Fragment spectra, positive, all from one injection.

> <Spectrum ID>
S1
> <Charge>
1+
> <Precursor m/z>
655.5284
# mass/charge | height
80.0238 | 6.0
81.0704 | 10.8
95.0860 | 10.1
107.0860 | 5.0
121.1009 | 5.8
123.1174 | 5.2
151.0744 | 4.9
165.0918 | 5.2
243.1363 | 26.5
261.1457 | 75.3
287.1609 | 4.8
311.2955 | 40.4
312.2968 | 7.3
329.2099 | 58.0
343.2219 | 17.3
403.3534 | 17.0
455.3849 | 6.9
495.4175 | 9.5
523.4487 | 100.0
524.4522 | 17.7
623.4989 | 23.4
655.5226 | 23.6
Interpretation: Fragments with one fitting formula: 123.1174 C9H15+, 121.1009 C9H13+, 95.0860 C7H11+, 81.0704 C6H9+. Observed at 9.7 min.

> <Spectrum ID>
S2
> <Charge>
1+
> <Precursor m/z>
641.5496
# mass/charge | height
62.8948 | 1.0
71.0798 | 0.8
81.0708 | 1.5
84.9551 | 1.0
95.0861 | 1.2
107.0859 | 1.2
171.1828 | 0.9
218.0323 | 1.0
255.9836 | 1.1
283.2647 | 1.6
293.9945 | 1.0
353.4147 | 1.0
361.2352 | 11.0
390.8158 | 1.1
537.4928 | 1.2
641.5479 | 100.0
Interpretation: Fragments with one fitting formula: 107.0859 C8H11+, 95.0861 C7H11+. Observed at 10.6 min.

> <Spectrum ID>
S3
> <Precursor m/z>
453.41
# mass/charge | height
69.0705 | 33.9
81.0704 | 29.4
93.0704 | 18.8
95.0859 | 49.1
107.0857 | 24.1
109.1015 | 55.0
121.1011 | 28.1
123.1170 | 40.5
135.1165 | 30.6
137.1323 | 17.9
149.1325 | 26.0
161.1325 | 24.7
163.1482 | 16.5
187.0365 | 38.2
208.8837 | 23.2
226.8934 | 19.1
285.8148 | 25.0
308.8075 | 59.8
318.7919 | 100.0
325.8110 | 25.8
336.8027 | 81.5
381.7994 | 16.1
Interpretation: Fragments with one fitting formula: 163.1482 C12H19+, 161.1325 C12H17+, 149.1325 C11H17+, 137.1323 C10H17+, 135.1165 C10H15+, 123.1170 C9H15+, 121.1011 C9H13+, 109.1015 C8H13+, 107.0857 C8H11+, 95.0859 C7H11+, 93.0704 C7H9+, 81.0704 C6H9+, 69.0705 C5H9+. Observed at 10.4 min.

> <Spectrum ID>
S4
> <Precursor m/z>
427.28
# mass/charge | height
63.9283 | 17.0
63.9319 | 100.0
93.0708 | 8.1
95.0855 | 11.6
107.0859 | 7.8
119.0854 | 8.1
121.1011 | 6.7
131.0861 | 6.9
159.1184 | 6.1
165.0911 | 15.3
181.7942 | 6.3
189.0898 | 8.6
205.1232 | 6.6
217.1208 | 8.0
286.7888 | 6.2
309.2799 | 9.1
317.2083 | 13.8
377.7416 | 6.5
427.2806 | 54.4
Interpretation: Fragments with one fitting formula: 131.0861 C10H11+, 121.1011 C9H13+, 119.0854 C9H11+, 107.0859 C8H11+, 95.0855 C7H11+. Observed at 10.7 min.

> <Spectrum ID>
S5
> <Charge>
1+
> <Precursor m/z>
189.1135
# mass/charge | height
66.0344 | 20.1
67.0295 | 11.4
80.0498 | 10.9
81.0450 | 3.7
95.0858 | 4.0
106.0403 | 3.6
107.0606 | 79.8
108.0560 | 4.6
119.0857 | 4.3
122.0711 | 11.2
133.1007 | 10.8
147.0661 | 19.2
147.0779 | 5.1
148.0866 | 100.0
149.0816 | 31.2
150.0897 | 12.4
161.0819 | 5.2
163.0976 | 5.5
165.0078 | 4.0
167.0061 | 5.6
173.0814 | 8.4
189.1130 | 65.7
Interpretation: Fragments with one fitting formula: 173.0814 C8H13O4+, 163.0976 C8H11N4+, 161.0819 C8H9N4+, 148.0866 C8H10N3+, 122.0711 C6H8N3+, 107.0606 C6H7N2+, 80.0498 C5H6N+, 67.0295 C3H3N2+, 66.0344 C4H4N+. Observed at 10.2 min.

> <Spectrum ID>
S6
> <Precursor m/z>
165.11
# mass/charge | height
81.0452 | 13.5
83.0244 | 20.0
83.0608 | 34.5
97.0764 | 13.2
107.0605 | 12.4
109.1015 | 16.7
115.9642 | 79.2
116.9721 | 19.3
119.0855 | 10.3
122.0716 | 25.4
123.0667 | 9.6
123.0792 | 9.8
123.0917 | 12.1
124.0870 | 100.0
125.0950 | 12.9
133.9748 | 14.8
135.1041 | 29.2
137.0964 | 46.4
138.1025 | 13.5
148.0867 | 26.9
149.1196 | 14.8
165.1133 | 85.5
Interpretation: Fragments with one fitting formula: 97.0764 C5H9N2+, 83.0608 C4H7N2+. Observed at 10.1 min.

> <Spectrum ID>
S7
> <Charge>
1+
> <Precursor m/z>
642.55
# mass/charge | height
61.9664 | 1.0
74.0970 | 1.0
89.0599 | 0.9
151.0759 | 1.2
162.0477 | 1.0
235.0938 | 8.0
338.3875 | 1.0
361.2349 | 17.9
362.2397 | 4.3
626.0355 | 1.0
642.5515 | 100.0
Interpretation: Fragments with one fitting formula: 151.0759 C9H11O2+, 74.0970 C4H12N+. Observed at 10.6 min.

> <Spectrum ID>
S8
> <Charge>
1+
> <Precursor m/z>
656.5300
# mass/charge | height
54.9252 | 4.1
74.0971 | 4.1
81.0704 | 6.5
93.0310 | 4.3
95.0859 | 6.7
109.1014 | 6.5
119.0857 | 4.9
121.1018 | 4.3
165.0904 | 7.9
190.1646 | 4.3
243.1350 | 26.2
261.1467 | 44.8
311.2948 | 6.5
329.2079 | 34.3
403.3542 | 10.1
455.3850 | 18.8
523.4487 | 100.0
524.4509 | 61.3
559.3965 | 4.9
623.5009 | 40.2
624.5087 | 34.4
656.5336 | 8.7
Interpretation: Fragments with one fitting formula: 109.1014 C8H13+, 95.0859 C7H11+, 81.0704 C6H9+. Observed at 9.8 min.

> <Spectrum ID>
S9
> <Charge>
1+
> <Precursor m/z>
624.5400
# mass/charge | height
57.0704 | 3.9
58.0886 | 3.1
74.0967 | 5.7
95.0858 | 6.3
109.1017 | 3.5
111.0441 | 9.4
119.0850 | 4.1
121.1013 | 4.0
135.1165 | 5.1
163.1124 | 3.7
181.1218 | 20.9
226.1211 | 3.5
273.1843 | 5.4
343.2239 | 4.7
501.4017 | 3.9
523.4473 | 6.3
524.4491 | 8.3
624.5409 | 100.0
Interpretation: Fragments with one fitting formula: 163.1124 C11H15O+, 135.1165 C10H15+, 121.1013 C9H13+, 111.0441 C6H7O2+, 109.1017 C8H13+, 95.0858 C7H11+, 74.0967 C4H12N+, 57.0704 C4H9+. Observed at 10.1 min.

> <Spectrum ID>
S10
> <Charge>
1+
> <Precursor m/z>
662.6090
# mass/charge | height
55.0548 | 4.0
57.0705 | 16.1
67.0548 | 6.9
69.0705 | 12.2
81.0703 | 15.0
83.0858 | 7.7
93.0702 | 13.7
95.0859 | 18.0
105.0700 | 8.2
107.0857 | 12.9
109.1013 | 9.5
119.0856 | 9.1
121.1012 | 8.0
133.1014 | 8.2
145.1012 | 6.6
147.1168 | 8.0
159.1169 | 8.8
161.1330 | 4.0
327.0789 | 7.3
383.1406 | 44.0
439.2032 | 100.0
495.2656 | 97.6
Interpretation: Fragments with one fitting formula: 159.1169 C12H15+, 147.1168 C11H15+, 145.1012 C11H13+, 133.1014 C10H13+, 121.1012 C9H13+, 119.0856 C9H11+, 109.1013 C8H13+, 107.0857 C8H11+, 105.0700 C8H9+, 95.0859 C7H11+, 93.0702 C7H9+, 83.0858 C6H11+, 81.0703 C6H9+, 69.0705 C5H9+, 67.0548 C5H7+. Observed at 10.0 min.

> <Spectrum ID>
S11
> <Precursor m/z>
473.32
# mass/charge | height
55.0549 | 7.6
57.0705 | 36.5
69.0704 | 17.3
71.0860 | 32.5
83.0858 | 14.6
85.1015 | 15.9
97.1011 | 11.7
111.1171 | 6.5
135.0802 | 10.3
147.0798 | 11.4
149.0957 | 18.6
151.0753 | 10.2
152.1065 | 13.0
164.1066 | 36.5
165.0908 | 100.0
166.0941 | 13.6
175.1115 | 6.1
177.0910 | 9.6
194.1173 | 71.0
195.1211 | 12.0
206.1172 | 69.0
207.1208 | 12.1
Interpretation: Fragments with one fitting formula: 135.0802 C9H11O+, 111.1171 C8H15+, 97.1011 C7H13+, 85.1015 C6H13+, 83.0858 C6H11+, 71.0860 C5H11+, 69.0704 C5H9+, 57.0705 C4H9+. Observed at 9.6 min.

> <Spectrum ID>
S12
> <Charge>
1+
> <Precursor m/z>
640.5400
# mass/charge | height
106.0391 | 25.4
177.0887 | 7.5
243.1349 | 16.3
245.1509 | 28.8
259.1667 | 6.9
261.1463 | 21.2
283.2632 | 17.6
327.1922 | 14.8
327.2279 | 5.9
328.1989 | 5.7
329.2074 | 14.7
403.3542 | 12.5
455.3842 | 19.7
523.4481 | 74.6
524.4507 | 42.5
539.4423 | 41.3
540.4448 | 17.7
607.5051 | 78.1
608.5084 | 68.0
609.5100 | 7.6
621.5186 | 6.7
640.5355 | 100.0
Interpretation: Unassigned. Observed at 10.0 min.

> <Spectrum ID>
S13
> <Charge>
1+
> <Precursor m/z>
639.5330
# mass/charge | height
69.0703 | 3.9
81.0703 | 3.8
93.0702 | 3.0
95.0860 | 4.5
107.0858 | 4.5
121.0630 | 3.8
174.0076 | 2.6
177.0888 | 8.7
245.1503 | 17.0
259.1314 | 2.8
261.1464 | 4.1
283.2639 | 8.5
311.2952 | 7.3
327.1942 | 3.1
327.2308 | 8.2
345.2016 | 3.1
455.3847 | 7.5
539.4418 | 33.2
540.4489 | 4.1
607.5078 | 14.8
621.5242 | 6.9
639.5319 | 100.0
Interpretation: Fragments with one fitting formula: 107.0858 C8H11+, 95.0860 C7H11+, 93.0702 C7H9+, 81.0703 C6H9+, 69.0703 C5H9+. Observed at 10.0 min.

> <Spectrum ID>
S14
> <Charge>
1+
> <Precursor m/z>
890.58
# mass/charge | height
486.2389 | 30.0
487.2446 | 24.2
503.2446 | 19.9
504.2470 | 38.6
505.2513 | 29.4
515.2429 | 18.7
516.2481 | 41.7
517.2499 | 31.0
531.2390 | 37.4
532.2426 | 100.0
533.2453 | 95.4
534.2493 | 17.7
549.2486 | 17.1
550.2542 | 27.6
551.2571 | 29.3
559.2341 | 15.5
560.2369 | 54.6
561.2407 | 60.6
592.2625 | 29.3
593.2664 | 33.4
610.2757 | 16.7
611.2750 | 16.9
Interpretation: Not annotated. Observed at 9.4 min.

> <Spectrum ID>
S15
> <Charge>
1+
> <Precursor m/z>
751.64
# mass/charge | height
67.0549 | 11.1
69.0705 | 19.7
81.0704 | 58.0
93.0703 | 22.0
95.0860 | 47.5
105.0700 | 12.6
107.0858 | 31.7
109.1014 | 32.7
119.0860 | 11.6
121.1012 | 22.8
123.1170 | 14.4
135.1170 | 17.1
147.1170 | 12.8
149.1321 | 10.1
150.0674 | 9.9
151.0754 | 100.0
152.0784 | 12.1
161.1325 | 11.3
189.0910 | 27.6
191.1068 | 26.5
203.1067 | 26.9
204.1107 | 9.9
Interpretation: Fragments with one fitting formula: 161.1325 C12H17+, 147.1170 C11H15+, 135.1170 C10H15+, 123.1170 C9H15+, 121.1012 C9H13+, 119.0860 C9H11+, 109.1014 C8H13+, 107.0858 C8H11+, 105.0700 C8H9+, 95.0860 C7H11+, 93.0703 C7H9+, 81.0704 C6H9+. Observed at 9.5 min.

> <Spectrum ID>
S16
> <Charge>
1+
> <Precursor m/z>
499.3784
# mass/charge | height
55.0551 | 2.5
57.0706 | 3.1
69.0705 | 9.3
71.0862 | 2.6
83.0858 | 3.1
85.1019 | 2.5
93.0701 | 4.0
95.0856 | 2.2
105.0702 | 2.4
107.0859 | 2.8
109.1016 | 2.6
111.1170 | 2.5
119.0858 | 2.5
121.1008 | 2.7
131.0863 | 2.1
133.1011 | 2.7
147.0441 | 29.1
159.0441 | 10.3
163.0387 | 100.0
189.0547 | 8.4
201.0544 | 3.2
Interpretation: No confident match or formula. Observed at 9.2 min.

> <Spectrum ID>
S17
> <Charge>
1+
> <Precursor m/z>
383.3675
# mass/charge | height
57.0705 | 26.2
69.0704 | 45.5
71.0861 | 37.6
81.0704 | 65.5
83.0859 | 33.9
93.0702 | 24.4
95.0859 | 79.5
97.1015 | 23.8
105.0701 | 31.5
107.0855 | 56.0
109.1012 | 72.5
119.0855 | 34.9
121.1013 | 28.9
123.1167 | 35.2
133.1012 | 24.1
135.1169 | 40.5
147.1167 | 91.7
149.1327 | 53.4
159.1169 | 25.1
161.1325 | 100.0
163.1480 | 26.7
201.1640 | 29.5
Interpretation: Fragments with one fitting formula: 163.1480 C12H19+, 161.1325 C12H17+, 159.1169 C12H15+, 149.1327 C11H17+, 147.1167 C11H15+, 135.1169 C10H15+, 133.1012 C10H13+, 123.1167 C9H15+, 121.1013 C9H13+, 119.0855 C9H11+, 109.1012 C8H13+, 107.0855 C8H11+, 105.0701 C8H9+, 97.1015 C7H13+, 95.0859 C7H11+, 93.0702 C7H9+, 83.0859 C6H11+, 81.0704 C6H9+, 71.0861 C5H11+, 69.0704 C5H9+. Observed at 9.3 min.

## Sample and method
Organism: Euphorbiaceae
MS platform: Q-Exactive Plus
Preparation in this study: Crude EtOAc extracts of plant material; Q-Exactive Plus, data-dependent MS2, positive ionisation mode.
Sample metadata: extract: ethyl acetate; setting: New Caledonia; method: Q-Exactive Plus, ddMS2, positive mode; material: plant crude extract
Dataset: New Caledonian Euphorbiaceae part1
Accession: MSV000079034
